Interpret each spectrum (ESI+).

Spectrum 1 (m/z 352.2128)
87.044(5) "C4H7O2+" / 91.055(3) / 97.029(5) "C5H5O2+" / 115.055(25) "C9H7+" / 117.070(9) "C9H9+" / 119.086(7) "C9H11+" / 143.049(12) "C10H7O+" / 147.081(54) "C10H11O+" / 148.084(6) / 175.076(100) "C11H11O2+ (loss of C8H19NO3)" / 176.079(14) / 207.102(80) "C12H15O3+ (loss of C7H15NO2)" / 208.106(10) / 352.212(15) "precursor"
Annotation?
Best ion formula, uncertain: C19H30NO5+. (p = 0.87). RT 3.6 min.
Chance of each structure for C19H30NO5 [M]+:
COc1cc(C=CCCOC(=O)CCC[N+](C)(C)C)cc(OC)c1O (in silico) (13%)
not listed (87%)

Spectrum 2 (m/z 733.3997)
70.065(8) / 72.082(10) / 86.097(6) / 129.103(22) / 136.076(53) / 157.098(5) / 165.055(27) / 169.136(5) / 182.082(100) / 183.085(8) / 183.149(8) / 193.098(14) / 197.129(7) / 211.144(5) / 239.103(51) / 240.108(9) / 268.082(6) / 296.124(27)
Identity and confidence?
By mass alone: 157.098 C7H13N2O2+, 136.076 C8H10NO+, 129.103 C6H13N2O+, 86.097 C5H12N+, 72.082 C4H10N+, 70.065 C4H8N+. RT 3.7 min.

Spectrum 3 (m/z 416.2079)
73.028(6) "C3H5O2+" / 107.049(17) "C7H7O+" / 121.029(16) "C7H5O2+" / 165.056(100) "C9H9O3+" / 166.060(13) / 207.065(78) "C11H11O4+" / 208.069(9) / 211.076(11) "C14H11O2+" / 239.071(9) "C15H11O3+ (loss of C8H19NO3)" / 245.067(5) / 251.092(47) "C13H15O5+ (loss of C10H15NO)" / 252.095(7) / 263.083(12) / 271.097(9) "C16H15O4+ (loss of C7H15NO2)" / 313.107(6) "C18H17O5+ (loss of C5H13NO)" / 357.134(70) "C20H21O6+ (loss of C3H9N)" / 358.138(16) / 416.211(6) "precursor"
Annotation?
Best ion formula, uncertain: C23H30NO6+. (p = 0.55). RT 3.7 min.

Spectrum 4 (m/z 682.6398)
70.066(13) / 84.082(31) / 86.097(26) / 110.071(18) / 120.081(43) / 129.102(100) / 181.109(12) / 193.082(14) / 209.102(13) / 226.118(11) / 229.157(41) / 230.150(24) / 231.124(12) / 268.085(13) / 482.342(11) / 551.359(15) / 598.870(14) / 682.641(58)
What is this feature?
By mass alone: 120.081 C8H10N+, 110.071 C5H8N3+, 86.097 C5H12N+, 84.082 C5H10N+, 70.066 C4H8N+. RT 3.7 min.

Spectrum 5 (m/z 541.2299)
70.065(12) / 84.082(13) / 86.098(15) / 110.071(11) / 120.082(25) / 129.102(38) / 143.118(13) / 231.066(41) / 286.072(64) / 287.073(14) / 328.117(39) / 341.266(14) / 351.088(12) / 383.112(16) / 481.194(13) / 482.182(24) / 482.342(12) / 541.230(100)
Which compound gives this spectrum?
By mass alone: 120.082 C8H10N+, 110.071 C5H8N3+, 70.065 C4H8N+. RT 3.7 min.

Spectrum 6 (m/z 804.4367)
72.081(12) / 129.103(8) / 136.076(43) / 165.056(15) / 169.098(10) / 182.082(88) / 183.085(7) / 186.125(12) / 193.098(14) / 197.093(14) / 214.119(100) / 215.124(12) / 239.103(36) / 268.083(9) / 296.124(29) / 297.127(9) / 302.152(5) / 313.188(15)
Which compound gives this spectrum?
By mass alone: 136.076 C8H10NO+, 129.103 C6H13N2O+, 72.081 C4H10N+. RT 3.8 min.

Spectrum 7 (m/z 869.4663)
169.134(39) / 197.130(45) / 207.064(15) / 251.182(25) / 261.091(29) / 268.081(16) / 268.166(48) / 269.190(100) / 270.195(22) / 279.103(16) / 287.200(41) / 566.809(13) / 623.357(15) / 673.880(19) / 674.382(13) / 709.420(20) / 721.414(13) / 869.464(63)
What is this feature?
By mass alone: 169.134 C9H17N2O+. RT 3.8 min.

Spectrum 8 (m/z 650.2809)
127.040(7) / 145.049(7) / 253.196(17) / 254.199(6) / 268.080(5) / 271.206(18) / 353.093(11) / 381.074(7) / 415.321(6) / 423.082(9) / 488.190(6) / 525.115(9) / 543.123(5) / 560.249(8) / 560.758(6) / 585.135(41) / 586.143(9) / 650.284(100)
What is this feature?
By mass alone: 127.040 C6H7O3+. RT 3.9 min.

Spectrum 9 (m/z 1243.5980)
127.039(8) "C6H7O3+" / 145.050(25) "C6H9O4+" / 163.061(30) "C6H11O5+" / 167.106(6) "C10H15O2+" / 253.195(12) "C19H25+" / 271.206(44) "C19H27O+" / 289.215(33) "C19H29O2+" / 325.113(24) "C12H21O10+" / 415.322(12) "C27H43O3+" / 433.260(12) "C25H37O6+" / 433.332(93) "C27H45O4+" / 434.336(25) / 595.384(100) / 596.388(34) / 597.393(9) / 757.436(28) "C39H65O14+" / 758.439(12) / 1243.601(9) "precursor"
Annotation?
Composition C57H95O29+; not identified further. Class: Steroids and steroid derivatives. (p = 0.99). RT 3.9 min.

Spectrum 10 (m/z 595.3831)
85.029(4) / 86.097(7) / 97.028(5) "C5H5O2+" / 110.071(6) / 120.079(5) / 129.103(6) / 147.117(6) "C11H15+" / 171.114(4) / 207.066(4) "C11H11O4+" / 253.196(29) "C19H25+" / 254.201(5) / 271.206(100) "C19H27O+" / 272.211(21) / 283.244(5) / 289.217(25) "C19H29O2+" / 433.330(24) / 434.332(7) / 595.389(5) "precursor"
Identity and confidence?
Ion C33H55O9+, likely [M+H]+ of C33H54O9; structure open. Class: Steroids and steroid derivatives. (p = 0.86). RT 3.9 min.

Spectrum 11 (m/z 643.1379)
84.081(11) "C5H10N+" / 86.098(9) / 106.030(7) "C6H4NO+" / 110.074(11) / 115.085(6) / 120.082(11) "C8H10N+" / 129.102(12) "C6H13N2O+" / 159.091(6) "C10H11N2+" / 175.040(7) / 207.068(8) / 268.081(12) / 269.089(7) / 313.163(6) / 333.063(100) / 334.067(14) / 337.104(8) / 517.143(6) / 585.138(8)
Best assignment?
Best ion formula, uncertain: C24H28N8NaO8S2+. This scan alone may not settle the call. (p = 0.75). RT 4.0 min.

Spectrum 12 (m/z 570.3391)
104.107(28) "C5H14NO+" / 125.001(3) / 184.074(100) "C5H15NO4P+" / 185.078(6) / 412.214(4) / 452.242(11) "C20H39NO8P+ (loss of C6H14O2)" / 534.318(8) "C26H49NO8P+ (loss of 2 H2O)" / 535.325(4) / 552.330(14) "C26H51NO9P+ (loss of H2O)" / 553.335(4) / 570.341(21)
Annotation?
Tentatively the lipid LPC 18:1;O3 (C26H52NO10P, [M+H]+). (p = 0.92). RT 4.1 min.

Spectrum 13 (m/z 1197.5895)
127.039(17) "C6H7O3+" / 133.050(13) "C5H9O4+" / 145.050(38) "C6H9O4+" / 163.060(42) "C6H11O5+" / 167.109(16) / 255.212(42) "C19H27+" / 259.082(14) "C11H15O7+" / 273.223(100) / 274.227(22) / 295.104(30) "C11H19O9+" / 325.114(25) "C12H21O10+" / 399.326(16) "C27H43O2+" / 417.336(65) "C27H45O3+" / 418.338(24) / 435.274(31) "C25H39O6+" / 579.390(38) / 741.443(15) "C39H65O13+" / 1197.586(41) "precursor"
Identity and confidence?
Composition C56H93O27+; not identified further. Class: Steroids and steroid derivatives. (p = 0.98). RT 4.1 min.

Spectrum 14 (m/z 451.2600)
107.050(10) "C7H7O+" / 198.091(4) / 200.107(13) "C13H14NO+" / 306.150(100) "C20H20NO2+ (loss of C7H15NO2)" / 307.154(23) / 451.263(12) "precursor"
Identity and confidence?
Best ion formula, uncertain: C27H35N2O4+. (p = 0.70). RT 4.2 min.

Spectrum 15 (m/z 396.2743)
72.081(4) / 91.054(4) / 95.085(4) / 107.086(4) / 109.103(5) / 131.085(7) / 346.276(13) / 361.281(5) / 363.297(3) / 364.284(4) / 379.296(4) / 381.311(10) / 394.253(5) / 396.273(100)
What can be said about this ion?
Best ion formula, uncertain: C22H38NO5+. RT 4.3 min.

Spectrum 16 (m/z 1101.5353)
85.029(13) "C4H5O2+" / 129.056(43) / 145.051(26) "C6H9O4+" / 147.066(100) "C6H11O4+" / 149.134(10) / 163.062(26) / 163.148(12) "C12H19+" / 177.165(8) / 207.066(20) "C11H11O4+" / 226.120(17) "C12H18O4+•" / 255.087(9) "C12H15O6+" / 271.243(41) "C20H31+" / 272.247(11) / 273.098(31) "C12H17O7+" / 309.117(72) / 310.123(8) / 325.118(21) / 417.299(8) "C26H41O4+"
Which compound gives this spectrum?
[M+H]+ of C50H84O26; a weak lead is C=CC(C)(CCC=C(C)CCC=C(C)CCC=C(C)COC1OC(COC2OC(C)C(O)C(O)C2O)C(O)C(O)C1OC1OC(CO)C(O)C(O)C1O)OC1OC(CO)C(OC2OC(CO)C(O)C(O)C2O)C(O)C1O or something close to it. Class: Prenol lipids. (p = 0.53). RT 4.3 min.
Chance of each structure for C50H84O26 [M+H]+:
C=CC(C)(CCC=C(C)CCC=C(C)CCC=C(C)COC1OC(COC2OC(C)C(O)C(O)C2O)C(O)C(O)C1OC1OC(CO)C(O)C(O)C1O)OC1OC(CO)C(O)C(O)C1OC1OC(CO)C(O)C(O)C1O (20%)
Capsianoside III, C=CC(C)(CCC=C(C)CCC=C(C)CCC=C(C)COC1OC(CO)C(O)C(O)C1OC1OC(COC2OC(C)C(O)C(O)C2O)C(O)C(O)C1O)OC1OC(CO)C(O)C(O)C1OC1OC(CO)C(O)C(O)C1O (17%)
C=CC(C)(CCC=C(C)CCC=C(C)CCC=C(C)COC1OC(COC2OC(C)C(O)C(O)C2O)C(O)C(O)C1OC1OC(CO)C(O)C(O)C1O)OC1OC(CO)C(OC2OC(CO)C(O)C(O)C2O)C(O)C1O (5%)
C=CC(C)(CCC=C(C)CCC=C(C)C(O)CC=C(C)COC1OC(COC2OC(C)C(O)C(O)C2O)C(OC2OC(C)C(O)C(O)C2O)C(O)C1O)OC1OC(CO)C(O)C(O)C1OC1OC(CO)C(O)C(O)C1O (4%)
not listed (54%)

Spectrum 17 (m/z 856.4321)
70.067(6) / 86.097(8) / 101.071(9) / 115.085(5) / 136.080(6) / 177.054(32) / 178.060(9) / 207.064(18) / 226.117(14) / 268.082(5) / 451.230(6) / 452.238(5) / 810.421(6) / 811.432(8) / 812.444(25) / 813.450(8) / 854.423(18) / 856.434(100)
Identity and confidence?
Neutral losses: CO2 to 812.444. By mass alone: 101.071 C4H9N2O+, 86.097 C5H12N+. RT 4.4 min.

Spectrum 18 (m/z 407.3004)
81.070(31) "C6H9+" / 93.071(27) "C7H9+" / 95.086(39) "C7H11+" / 107.085(18) "C8H11+" / 109.100(36) / 121.102(34) "C9H13+" / 123.117(14) "C9H15+" / 135.118(35) "C10H15+" / 137.133(16) "C10H17+" / 139.113(21) "C9H15O+" / 147.116(16) / 161.133(15) "C12H17+" / 173.129(17) / 187.148(13) "C14H19+" / 243.211(18) "C18H27+ (loss of C3H16O7)" / 261.221(55) "C18H29O+ (loss of C3H14O6)" / 279.233(100) "C18H31O2+ (loss of C3H12O5)" / 371.279(27) "C21H39O5+ (loss of 2 H2O)"
Best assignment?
Tentatively the lipid MG 18:0;O3 (C21H42O7, [M+H]+). (p = 0.50). RT 4.5 min.

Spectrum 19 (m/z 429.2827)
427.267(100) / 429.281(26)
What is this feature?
Composition C21H42NaO7+; not identified further. Another ion of the same compound would help confirm this. RT 4.6 min.

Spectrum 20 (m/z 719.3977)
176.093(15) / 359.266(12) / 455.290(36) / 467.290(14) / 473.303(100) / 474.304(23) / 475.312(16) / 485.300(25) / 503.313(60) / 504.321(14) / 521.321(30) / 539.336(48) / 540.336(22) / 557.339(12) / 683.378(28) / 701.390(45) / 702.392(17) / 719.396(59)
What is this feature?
Neutral losses: 2 H2O to 683.378, C6H12O6 to 539.336. RT 4.6 min.

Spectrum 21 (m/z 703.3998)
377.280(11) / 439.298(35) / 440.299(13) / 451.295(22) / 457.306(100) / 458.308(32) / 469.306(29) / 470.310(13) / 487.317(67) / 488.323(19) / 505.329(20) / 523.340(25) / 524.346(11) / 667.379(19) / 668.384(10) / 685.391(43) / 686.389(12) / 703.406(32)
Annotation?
Neutral losses: H2O to 685.391, 2 H2O to 667.379. Candidate ion formulas, none certain: C38H59N2O8S+, score 0.48. RT 4.7 min.

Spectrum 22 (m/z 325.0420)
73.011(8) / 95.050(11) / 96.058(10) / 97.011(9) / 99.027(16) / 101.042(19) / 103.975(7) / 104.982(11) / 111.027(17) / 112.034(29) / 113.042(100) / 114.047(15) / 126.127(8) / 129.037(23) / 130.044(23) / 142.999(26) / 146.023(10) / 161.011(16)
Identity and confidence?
By mass alone: 95.050 C6H7O+. RT 4.8 min.

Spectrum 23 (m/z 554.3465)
86.097(4) / 104.107(28) "C5H14NO+" / 125.000(3) / 184.074(100) "C5H15NO4P+" / 185.077(6) / 536.333(6) / 554.346(38) "precursor"
Identity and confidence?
Ion C26H53NO9P+, likely [M+H]+ of C26H52NO9P; structure open. Class: Glycerophospholipids. (p = 0.97). RT 4.9 min.
Chance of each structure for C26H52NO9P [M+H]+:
CC(=O)OC(COCCCCCCCCCCCCCCCC(=O)O)COP(=O)([O-])OCC[N+](C)(C)C (9%)
not listed (91%)

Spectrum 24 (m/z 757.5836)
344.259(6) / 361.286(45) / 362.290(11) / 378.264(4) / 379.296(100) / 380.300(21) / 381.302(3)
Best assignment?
Possibly a dimer of the ion at 379.296. Candidate ion formulas, none certain: C42H82N2O7P+, score 0.14. RT 4.9 min.

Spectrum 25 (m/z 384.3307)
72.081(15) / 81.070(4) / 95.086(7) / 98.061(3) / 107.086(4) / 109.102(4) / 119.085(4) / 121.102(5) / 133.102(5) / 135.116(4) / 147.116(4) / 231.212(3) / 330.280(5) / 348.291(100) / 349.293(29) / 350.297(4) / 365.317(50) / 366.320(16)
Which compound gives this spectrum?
Ion C22H43N2O3+, likely [M+H]+ of C22H42N2O3; structure open. What was isolated is the M+1 isotope of that ion. (p = 0.74). RT 5.0 min.

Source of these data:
Source given for the study: food metagenome
MS platform: maXis
Preparation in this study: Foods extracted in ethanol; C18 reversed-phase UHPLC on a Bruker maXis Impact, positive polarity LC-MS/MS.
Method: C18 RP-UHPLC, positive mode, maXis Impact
Extract: ethanol
Dose: 1x dilution
Material: food
Dataset: FOOD Project - Plate 1
